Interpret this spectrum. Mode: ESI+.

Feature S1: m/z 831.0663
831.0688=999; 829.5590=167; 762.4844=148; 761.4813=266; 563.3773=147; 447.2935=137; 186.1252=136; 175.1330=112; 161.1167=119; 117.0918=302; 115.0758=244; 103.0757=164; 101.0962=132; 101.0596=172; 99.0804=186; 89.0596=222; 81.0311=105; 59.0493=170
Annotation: By mass alone: 117.0918 C6H13O2+, 115.0758 C6H11O2+, 103.0757 C5H11O2+, 101.0962 C6H13O+, 101.0596 C5H9O2+, 99.0804 C6H11O+, 89.0596 C4H9O2+, 59.0493 C3H7O+. Commonly read as 89.0596 (polyethylene glycol unit), though other structures fit. RT = 2307 s

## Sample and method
Organism or sample type: Streptomyces
Instrument: maXis
Preparation in this study: Cultures grown in DMBgly, KsB, MM9 or R4 media; extracts analysed by LC-MS/MS on a maXis qTOF.
Strain: SW4
Medium: R4
Study: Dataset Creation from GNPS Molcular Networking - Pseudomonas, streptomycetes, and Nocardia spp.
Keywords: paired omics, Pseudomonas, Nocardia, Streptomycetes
